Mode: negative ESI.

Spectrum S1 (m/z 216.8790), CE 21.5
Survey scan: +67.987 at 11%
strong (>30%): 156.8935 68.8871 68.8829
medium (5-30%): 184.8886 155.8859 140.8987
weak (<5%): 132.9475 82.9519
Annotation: Reads as inorganic or metal-containing ion. Estimated probability 0.80. Elutes at 920 s.

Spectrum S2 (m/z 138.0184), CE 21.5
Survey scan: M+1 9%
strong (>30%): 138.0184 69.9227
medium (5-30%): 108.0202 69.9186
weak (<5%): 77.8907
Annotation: Reads as inorganic or metal-containing ion. A better scan would help confirm this. Estimated probability 0.78. Elutes at 920 s.

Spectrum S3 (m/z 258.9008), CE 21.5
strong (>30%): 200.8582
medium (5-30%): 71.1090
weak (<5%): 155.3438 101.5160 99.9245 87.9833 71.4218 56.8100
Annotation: Reads as inorganic or metal-containing ion. A better scan would help confirm this. Estimated probability 0.78. Elutes at 921 s.

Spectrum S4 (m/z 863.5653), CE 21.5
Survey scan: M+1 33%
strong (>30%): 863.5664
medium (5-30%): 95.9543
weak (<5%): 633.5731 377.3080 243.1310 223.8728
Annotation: Ion formula probably C45H84O13P-. A better scan would help confirm this. Elutes at 921 s.

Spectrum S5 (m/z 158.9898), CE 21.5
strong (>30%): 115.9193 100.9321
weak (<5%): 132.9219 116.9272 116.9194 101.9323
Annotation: Reads as inorganic or metal-containing ion. Estimated probability 0.80. The spectrum may be mixed. Elutes at 922 s.

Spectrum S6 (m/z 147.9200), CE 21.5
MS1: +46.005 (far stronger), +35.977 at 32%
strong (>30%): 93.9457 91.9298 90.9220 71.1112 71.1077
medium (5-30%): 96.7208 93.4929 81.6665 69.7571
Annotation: Reads as inorganic or metal-containing ion. A better scan would help confirm this. Estimated probability 0.78. Elutes at 922 s.

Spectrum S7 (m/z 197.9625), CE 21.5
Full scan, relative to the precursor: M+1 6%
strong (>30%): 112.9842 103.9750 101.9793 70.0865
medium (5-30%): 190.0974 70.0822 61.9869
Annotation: Reads as inorganic or metal-containing ion. Estimated probability 0.80. Elutes at 923 s.

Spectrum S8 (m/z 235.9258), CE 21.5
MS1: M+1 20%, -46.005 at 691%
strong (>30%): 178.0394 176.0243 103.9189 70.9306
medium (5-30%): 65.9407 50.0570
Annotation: Reads as inorganic or metal-containing ion. A better scan would help confirm this. Estimated probability 0.78. Elutes at 923 s.

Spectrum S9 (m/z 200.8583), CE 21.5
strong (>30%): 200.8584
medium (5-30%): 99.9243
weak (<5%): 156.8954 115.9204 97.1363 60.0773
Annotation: Reads as inorganic or metal-containing ion. Estimated probability 0.65. Elutes at 924 s.

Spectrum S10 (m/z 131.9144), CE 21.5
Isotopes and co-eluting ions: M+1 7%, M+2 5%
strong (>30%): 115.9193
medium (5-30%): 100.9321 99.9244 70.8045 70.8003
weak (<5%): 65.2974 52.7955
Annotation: Reads as inorganic or metal-containing ion. A better scan would help confirm this. Estimated probability 0.78. Elutes at 925 s.

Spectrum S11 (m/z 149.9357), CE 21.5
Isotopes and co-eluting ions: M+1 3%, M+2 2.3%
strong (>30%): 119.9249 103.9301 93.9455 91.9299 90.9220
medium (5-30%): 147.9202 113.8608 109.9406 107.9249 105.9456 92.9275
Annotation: Reads as inorganic or metal-containing ion. Estimated probability 0.80. Elutes at 925 s.

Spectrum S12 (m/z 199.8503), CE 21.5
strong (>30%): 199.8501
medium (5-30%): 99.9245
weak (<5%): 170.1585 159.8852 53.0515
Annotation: Reads as inorganic or metal-containing ion. A better scan would help confirm this. Estimated probability 0.78. Elutes at 925 s.

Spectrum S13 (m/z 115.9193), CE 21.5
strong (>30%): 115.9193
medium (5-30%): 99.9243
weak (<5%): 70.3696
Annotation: Reads as inorganic or metal-containing ion. A better scan would help confirm this. Estimated probability 0.78. Elutes at 926 s.

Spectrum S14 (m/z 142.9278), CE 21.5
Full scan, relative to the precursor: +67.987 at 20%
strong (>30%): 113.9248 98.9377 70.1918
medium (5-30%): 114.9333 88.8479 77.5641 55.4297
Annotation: Reads as inorganic or metal-containing ion. A better scan would help confirm this. Estimated probability 0.78. Elutes at 926 s.

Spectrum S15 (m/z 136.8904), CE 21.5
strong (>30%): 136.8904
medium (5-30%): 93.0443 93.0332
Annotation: Reads as inorganic or metal-containing ion. A better scan would help confirm this. Estimated probability 0.78. The spectrum may be mixed. Elutes at 927 s.

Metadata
Species: Solanum lycopersicum
Acquired on: Thermo Q Exactive Plus Orbitrap
Study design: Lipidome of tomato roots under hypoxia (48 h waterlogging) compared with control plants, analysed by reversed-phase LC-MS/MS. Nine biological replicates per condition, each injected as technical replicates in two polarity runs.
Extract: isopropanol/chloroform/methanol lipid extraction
Method: C30 reversed phase, negative mode
Treatment: control (no waterlogging)
Strain: Moneymaker
Material: roots
Dataset: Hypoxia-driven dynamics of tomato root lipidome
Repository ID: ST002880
